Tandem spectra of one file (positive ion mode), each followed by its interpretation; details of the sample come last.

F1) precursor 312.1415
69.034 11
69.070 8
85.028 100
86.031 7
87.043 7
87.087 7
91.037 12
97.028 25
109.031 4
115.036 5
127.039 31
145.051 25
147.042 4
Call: Best ion formula, uncertain: C15H22NO6+. RT = 2.7 min.
Peaks: 147.042: C9H7O2+ | 145.051: C6H9O4+ | 127.039: C6H7O3+ | 97.028: C5H5O2+ | 91.037: C3H7O3+ | 87.043: C4H7O2+ | 85.028: C4H5O2+ | 69.070: C5H9+ | 69.034: C4H5O+

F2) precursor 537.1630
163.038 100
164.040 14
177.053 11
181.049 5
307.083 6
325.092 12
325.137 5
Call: Best ion formula, uncertain: C25H29O13+. RT = 5.3 min.
Peaks: 325.092: C15H17O8+ | 307.083: C15H15O7+ | 181.049: C9H9O4+ | 177.053: C10H9O3+ | 163.038: C9H7O3+

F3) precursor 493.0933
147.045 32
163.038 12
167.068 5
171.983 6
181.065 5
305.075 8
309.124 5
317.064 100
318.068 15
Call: Likely formula C22H20O13 ([M+H]+, ion C22H21O13+). Likely class: Flavonoids. A better scan would help confirm this. RT = 6.1 min.
Peaks: 317.064: C16H13O7+ | 181.065: C13H9O+ | 163.038: C9H7O3+ | 147.045: C9H7O2+

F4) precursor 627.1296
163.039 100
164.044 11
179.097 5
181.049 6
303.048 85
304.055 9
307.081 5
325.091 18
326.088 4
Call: Tentatively O=C(C=Cc1ccc(O)c(O)c1)OCC1OC(Oc2ccc(-c3oc4cc(O)cc(O)c4c(=O)c3O)cc2O)C(O)C(O)C1O or a related isomer (C30H26O15, [M+H]+). Likely class: Flavonoids. A better scan would help confirm this. RT = 6.4 min.
Peaks: 325.091: C15H17O8+ | 307.081: C15H15O7+ | 303.048: C15H11O7+ | 181.049: C9H9O4+ | 163.039: C9H7O3+

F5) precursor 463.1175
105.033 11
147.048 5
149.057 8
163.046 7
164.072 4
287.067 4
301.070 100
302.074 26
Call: Best ion formula, uncertain: C22H23O11+. A better scan would help confirm this. RT = 6.8 min.
Peaks: 301.070: C16H13O6+ | 287.067: C19H11O3+ | 105.033: C7H5O+

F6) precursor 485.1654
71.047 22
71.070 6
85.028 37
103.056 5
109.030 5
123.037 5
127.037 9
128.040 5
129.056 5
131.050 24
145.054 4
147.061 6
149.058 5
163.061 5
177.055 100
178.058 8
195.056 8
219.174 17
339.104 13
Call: Likely formula C22H28O12 ([M+H]+, ion C22H29O12+). RT = 7.7 min.
Chance of each structure for C22H28O12 [M+H]+: Cc1cc(=O)oc2cc(OC3OC(COC4OC(C)C(O)C(O)C4O)C(O)C(O)C3O)ccc12 0.21 | Cc1cccc2oc(=O)cc(OC3OC(COC4OC(C)C(O)C(O)C4O)C(O)C(O)C3O)c12 0.17 | Cc1cc(=O)oc2cc(OC3OC(CO)C(O)C(OC4OC(C)C(O)C(O)C4O)C3O)ccc12 0.04 | other 0.58
Peaks: 339.104: C16H19O8+ | 219.174: C15H23O+ | 177.055: C10H9O3+ | 163.061: C6H11O5+ | 131.050: C9H7O+ | 127.037: C6H7O3+ | 109.030: C6H5O2+ | 85.028: C4H5O2+ | 71.047: C4H7O+

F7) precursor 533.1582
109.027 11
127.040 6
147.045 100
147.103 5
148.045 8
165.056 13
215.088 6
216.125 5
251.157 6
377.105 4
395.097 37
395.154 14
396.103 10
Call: Likely formula C26H28O12 ([M+H]+, ion C26H29O12+). A better scan would help confirm this. RT = 7.7 min.
Peaks: 395.097: C18H19O10+ | 377.105: C15H21O11+ | 215.088: C17H11+ | 165.056: C9H9O3+ | 147.103: C7H15O3+ | 147.045: C9H7O2+ | 127.040: C6H7O3+ | 109.027: C6H5O2+

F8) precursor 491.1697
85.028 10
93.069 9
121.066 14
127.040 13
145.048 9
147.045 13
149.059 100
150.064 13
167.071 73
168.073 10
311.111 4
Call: Composition C21H31O13+; not identified further. A better scan would help confirm this. RT = 8.2 min.
Peaks: 311.111: C15H19O7+ | 167.071: C9H11O3+ | 149.059: C9H9O2+ | 147.045: C9H7O2+ | 145.048: C6H9O4+ | 127.040: C6H7O3+ | 121.066: C8H9O+ | 93.069: C7H9+ | 85.028: C4H5O2+

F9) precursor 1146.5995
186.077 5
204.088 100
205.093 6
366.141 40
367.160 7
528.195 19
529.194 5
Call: Best ion formula, uncertain: C56H92NO23+. Another ion of the same compound would help confirm this. RT = 9.3 min.
Peaks: 367.160: C15H27O10+ | 366.141: C14H24NO10+ | 204.088: C8H14NO5+ | 186.077: C8H12NO4+

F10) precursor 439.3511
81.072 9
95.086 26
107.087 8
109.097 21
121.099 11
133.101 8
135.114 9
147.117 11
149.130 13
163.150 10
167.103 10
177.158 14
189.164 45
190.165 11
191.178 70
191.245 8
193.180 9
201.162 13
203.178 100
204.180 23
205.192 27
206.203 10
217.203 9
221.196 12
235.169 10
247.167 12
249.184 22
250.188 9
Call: Best ion formula, uncertain: C30H47O2+. May be an in-source fragment. RT = 9.4 min.
Peaks: 249.184: C16H25O2+ | 247.167: C16H23O2+ | 235.169: C15H23O2+ | 205.192: C15H25+ | 203.178: C15H23+ | 201.162: C15H21+ | 191.178: C14H23+ | 189.164: C14H21+ | 149.130: C11H17+ | 147.117: C11H15+ | 133.101: C10H13+ | 121.099: C9H13+ | 107.087: C8H11+ | 95.086: C7H11+

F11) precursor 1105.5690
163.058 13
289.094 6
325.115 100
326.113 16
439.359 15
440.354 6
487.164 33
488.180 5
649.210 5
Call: Likely formula C54H88O23 ([M+H]+, ion C54H89O23+). RT = 9.4 min.
Chance of each structure for C54H88O23 [M+H]+: Calenduloside D, CC1(C)CCC2(C(=O)OC3OC(CO)C(O)C(O)C3O)CCC3(C)C(=CCC4C5(C)CCC(OC6OC(CO)C(O)C(OC7OC(CO)C(O)C(O)C7O)C6OC6OC(CO)C(O)C(O)C6O)C(C)(C)C5CCC43C)C2C1 0.21 | other 0.79
Peaks: 649.210: C20H41O23+ | 439.359: C30H47O2+ | 325.115: C12H21O10+ | 289.094: C12H17O8+ | 163.058: C6H11O5+

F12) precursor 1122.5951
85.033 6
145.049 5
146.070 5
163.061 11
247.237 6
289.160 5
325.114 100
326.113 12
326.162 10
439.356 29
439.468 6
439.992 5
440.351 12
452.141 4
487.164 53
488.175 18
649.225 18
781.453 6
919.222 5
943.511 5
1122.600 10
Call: Best ion formula, uncertain: C54H92NO23+. RT = 9.5 min.
Peaks: 1122.600: C54H92NO23+ precursor | 781.453: C38H69O16+ | 440.351: C29H46NO2+ | 439.356: C30H47O2+ | 326.162: C16H24NO6+ | 325.114: C12H21O10+ | 289.160: C21H21O+ | 163.061: C6H11O5+ | 145.049: C6H9O4+

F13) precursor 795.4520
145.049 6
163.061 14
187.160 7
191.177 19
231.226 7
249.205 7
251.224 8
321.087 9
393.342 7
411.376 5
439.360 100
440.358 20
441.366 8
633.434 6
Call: Likely Zingibroside R1, CC1(C)CCC2(C(=O)O)CCC3(C)C(=CCC4C5(C)CCC(OC6OC(C(=O)O)C(O)C(O)C6OC6OC(CO)C(O)C(O)C6O)C(C)(C)C5CCC43C)C2C1 or a close isomer (C42H66O14, [M+H]+). RT = 10.3 min.
Chance of each structure for C42H66O14 [M+H]+: Wedelin, CC1(C)CCC2(C(=O)OC3OC(CO)C(O)C(O)C3O)CCC3(C)C(=CCC4C5(C)CCC(OC6OC(C(=O)O)C(O)C(O)C6O)C(C)(C)C5CCC43C)C2C1 0.22 | Zingibroside R1, CC1(C)CCC2(C(=O)O)CCC3(C)C(=CCC4C5(C)CCC(OC6OC(C(=O)O)C(O)C(O)C6OC6OC(CO)C(O)C(O)C6O)C(C)(C)C5CCC43C)C2C1 0.11 | CC1(C)CCC2(C(=O)O)CCC3(C)C(=CCC4C5(C)CCC(OC6OC(C(=O)O)C(O)C(OC7OC(CO)C(O)C(O)C7O)C6O)C(C)(C)C5CCC43C)C2C1 0.07 | other 0.60
Peaks: 633.434: C37H61O8+ | 439.360: C30H47O2+ | 321.087: C23H13O2+ | 249.205: C13H29O4+ | 191.177: C14H23+ | 163.061: C6H11O5+ | 145.049: C6H9O4+

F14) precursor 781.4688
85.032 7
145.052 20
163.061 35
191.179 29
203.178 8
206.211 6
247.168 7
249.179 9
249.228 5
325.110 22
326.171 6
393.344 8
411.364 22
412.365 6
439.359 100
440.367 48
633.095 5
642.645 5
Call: Likely formula C42H68O13 ([M+H]+, ion C42H69O13+). RT = 10.4 min.
Chance of each structure for C42H68O13 [M+H]+: CC1(C)CCC2(C(=O)OC3OC(CO)C(O)C(O)C3O)CCC3(C)C(=CCC4C5(C)CCC(OC6OC(CO)C(O)C(O)C6O)C(C)(C)C5CCC43C)C2C1 0.11 | Acutoside a, CC1(C)CCC2(C(=O)O)CCC3(C)C(=CCC4C5(C)CCC(OC6OC(CO)C(O)C(O)C6OC6OC(CO)C(O)C(O)C6O)C(C)(C)C5CCC43C)C2C1 0.10 | CC1(C)CCC2(C(=O)OC3OC(COC4OC(CO)C(O)C(O)C4O)C(O)C(O)C3O)CCC3(C)C(=CCC4C5(C)CCC(O)C(C)(C)C5CCC43C)C2C1 0.08 | CC1(C)CCC2(C(=O)O)CCC3(C)C(=CCC4C5(C)CCC(OC6OC(CO)C(OC7OC(CO)C(O)C(O)C7O)C(O)C6O)C(C)(C)C5CCC43C)C2C1 0.05 | CC1(C)CCC2(C(=O)O)CCC3(C)C(=CCC4C5(C)CCC(OC6OC(CO)C(O)C(OC7OC(CO)C(O)C(O)C7O)C6O)C(C)(C)C5CCC43C)C2C1 0.04 | other 0.62
Peaks: 439.359: C30H47O2+ | 411.364: C29H47O+ | 247.168: C16H23O2+ | 203.178: C15H23+ | 191.179: C14H23+ | 163.061: C6H11O5+

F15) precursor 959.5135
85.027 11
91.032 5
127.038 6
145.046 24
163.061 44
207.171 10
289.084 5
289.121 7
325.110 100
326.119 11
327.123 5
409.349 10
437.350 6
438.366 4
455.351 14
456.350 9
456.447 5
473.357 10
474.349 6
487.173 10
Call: Best ion formula, uncertain: C48H79O19+. A better scan would help confirm this. RT = 11.1 min.
Chance of each structure for C48H78O19 [M+H]+: CC1(C)CCC2(C(=O)O)CCC3(C)C(=CCC4C5(C)CCC(OC6OC(CO)C(O)C(OC7OC(CO)C(O)C(O)C7O)C6OC6OC(CO)C(O)C(O)C6O)C(C)(CO)C5CCC43C)C2C1 0.18 | CC1(C)CCC2(C(=O)O)CCC3(C)C(=CCC4C5(C)CCC(OC6OC(CO)C(O)C(OC7OC(CO)C(O)C(O)C7O)C6OC6OC(CO)C(O)C(O)C6O)C(C)(C)C5CCC43C)C2C1O 0.03 | other 0.79
Peaks: 473.357: C30H49O4+ | 455.351: C30H47O3+ | 437.350: C23H49O7+ | 409.349: C29H45O+ | 289.121: C20H17O2+ | 289.084: C19H13O3+ | 163.061: C6H11O5+ | 127.038: C6H7O3+ | 85.027: C4H5O2+

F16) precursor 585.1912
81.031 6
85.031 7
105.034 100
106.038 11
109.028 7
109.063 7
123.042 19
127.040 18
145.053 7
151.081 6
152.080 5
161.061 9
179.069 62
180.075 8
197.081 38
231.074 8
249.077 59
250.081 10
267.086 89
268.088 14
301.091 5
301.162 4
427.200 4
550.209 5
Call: Tentatively Benzoylalbiflorin, CC12CC(O)C3CC1(OC1OC(COC(=O)c4ccccc4)C(O)C(O)C1O)C3(COC(=O)c1ccccc1)C(=O)O2 or a related isomer (C30H32O12, [M+H]+). RT = 11.6 min.
Chance of each structure for C30H32O12 [M+H]+: Benzoylalbiflorin, CC12CC(O)C3CC1(OC1OC(COC(=O)c4ccccc4)C(O)C(O)C1O)C3(COC(=O)c1ccccc1)C(=O)O2 0.10 | benzoylpaeoniflorin, CC12CC3(O)OC(O1)C1(COC(=O)c4ccccc4)C3CC21OC1OC(COC(=O)c2ccccc2)C(O)C(O)C1O 0.08 | 2'-O-Benzoylpaeoniflorin, CC12CC3(O)OC(O1)C1(COC(=O)c4ccccc4)C3CC21OC1OC(CO)C(O)C(O)C1OC(=O)c1ccccc1 0.04 | CC1C2(O)CC3(C)OC(=O)C1(COC(=O)c1ccccc1)C32OC1OC(COC(=O)c2ccccc2)C(O)C(O)C1O 0.03 | other 0.75
Peaks: 301.091: C13H17O8+ | 267.086: C13H15O6+ | 249.077: C13H13O5+ | 197.081: C10H13O4+ | 179.069: C10H11O3+ | 161.061: C10H9O2+ | 127.040: C6H7O3+ | 123.042: C7H7O2+ | 109.063: C7H9O+ | 109.028: C6H5O2+ | 105.034: C7H5O+

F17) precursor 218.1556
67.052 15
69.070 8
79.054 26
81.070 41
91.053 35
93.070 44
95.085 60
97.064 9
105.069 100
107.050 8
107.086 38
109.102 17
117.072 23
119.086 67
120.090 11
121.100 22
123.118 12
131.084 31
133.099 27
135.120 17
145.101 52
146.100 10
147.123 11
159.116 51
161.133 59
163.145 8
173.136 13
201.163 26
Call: Best ion formula, uncertain: C14H20NO+. RT = 12.3 min.
Peaks: 161.133: C12H17+ | 159.116: C12H15+ | 145.101: C11H13+ | 131.084: C10H11+ | 123.118: C9H15+ | 121.100: C9H13+ | 119.086: C9H11+ | 117.072: C9H9+ | 109.102: C8H13+ | 107.086: C8H11+ | 107.050: C7H7O+ | 105.069: C8H9+ | 97.064: C6H9O+ | 95.085: C7H11+ | 93.070: C7H9+ | 91.053: C7H7+ | 81.070: C6H9+ | 79.054: C6H7+ | 69.070: C5H9+ | 67.052: C5H7+

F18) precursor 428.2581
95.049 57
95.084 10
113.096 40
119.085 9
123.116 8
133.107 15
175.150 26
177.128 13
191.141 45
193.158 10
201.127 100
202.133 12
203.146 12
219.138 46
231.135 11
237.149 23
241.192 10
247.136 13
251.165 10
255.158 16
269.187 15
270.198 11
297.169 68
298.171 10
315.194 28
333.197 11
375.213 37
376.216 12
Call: Likely Forskolin, C=CC1(C)CC(=O)C2(O)C(C)(O1)C(OC(C)=O)C(O)C1C(C)(C)CCC(O)C12C or a close isomer (C22H34O7, [M+NH4]+). A better scan would help confirm this. RT = 13.2 min.
Chance of each structure for C22H34O7 [M+NH4]+: Forskolin, C=CC1(C)CC(=O)C2(O)C(C)(O1)C(OC(C)=O)C(O)C1C(C)(C)CCC(O)C12C 0.14 | Isoforskolin, C=CC1(C)CC(=O)C2(O)C(C)(O1)C(O)C(OC(C)=O)C1C(C)(C)CCC(O)C12C 0.11 | C=CC1(C)CC(=O)C2(O)C3(C)C(O)CCC(C)(C)C3C(O)C(O)(C(C)=O)C2(C)O1 0.06 | C=CC1(C)CC(=O)C2(O)C(C)(CC(O)C3C(C)(C)CCC(O)(OC(C)=O)C32C)O1 0.03 | other 0.66
Peaks: 375.213: C22H31O5+ | 315.194: C20H27O3+ | 297.169: C16H25O5+ | 269.187: C19H25O+ | 255.158: C14H23O4+ | 251.165: C15H23O3+ | 237.149: C14H21O3+ | 219.138: C14H19O2+ | 201.127: C14H17O+ | 193.158: C13H21O+ | 191.141: C13H19O+ | 177.128: C12H17O+ | 123.116: C9H15+ | 119.085: C9H11+ | 113.096: C7H13O+ | 95.084: C7H11+ | 95.049: C6H7O+

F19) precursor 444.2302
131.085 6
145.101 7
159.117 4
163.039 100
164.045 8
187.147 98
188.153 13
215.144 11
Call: Likely formula C25H30O6 ([M+NH4]+, ion C25H34NO6+). RT = 16.6 min.
Chance of each structure for C25H30O6 [M+NH4]+: C=C(C(=O)OC)C1CCC2(C)CCC=C(COC(=O)C=Cc3ccc(O)c(O)c3)C2C1 (in silico) 0.12 | other 0.88
Peaks: 215.144: C15H19O+ | 187.147: C14H19+ | 163.039: C9H7O3+ | 159.117: C12H15+ | 145.101: C11H13+ | 131.085: C10H11+

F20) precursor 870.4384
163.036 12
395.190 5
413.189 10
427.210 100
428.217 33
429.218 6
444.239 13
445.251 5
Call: Best ion formula, uncertain: C50H64NO12+. Another ion of the same compound would help confirm this. RT = 16.6 min.
Peaks: 445.251: C33H33O+ | 413.189: C31H25O+ | 395.190: C17H31O10+

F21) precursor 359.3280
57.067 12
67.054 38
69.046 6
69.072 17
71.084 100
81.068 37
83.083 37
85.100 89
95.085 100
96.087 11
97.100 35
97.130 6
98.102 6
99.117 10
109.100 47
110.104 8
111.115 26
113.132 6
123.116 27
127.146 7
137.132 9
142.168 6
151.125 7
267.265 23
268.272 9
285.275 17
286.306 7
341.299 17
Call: Best ion formula, uncertain: C25H43O+. RT = 22.1 min.
Chance of each structure for C25H42O [M+H]+: 1-phenylnonadecan-1-one, CCCCCCCCCCCCCCCCCCC(=O)c1ccccc1 0.42 | other 0.58
Peaks: 267.265: C18H35O+ | 137.132: C10H17+ | 123.116: C9H15+ | 113.132: C8H17+ | 109.100: C8H13+ | 99.117: C7H15+ | 97.100: C7H13+ | 95.085: C7H11+ | 85.100: C6H13+ | 81.068: C6H9+ | 71.084: C5H11+ | 67.054: C5H7+

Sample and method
Species: Eremophila ciliata
Acquired on: micrOTOF-Q II
Sample: phylogenetic clade: h; setting: southwestern temperate; material: leaf extract
Data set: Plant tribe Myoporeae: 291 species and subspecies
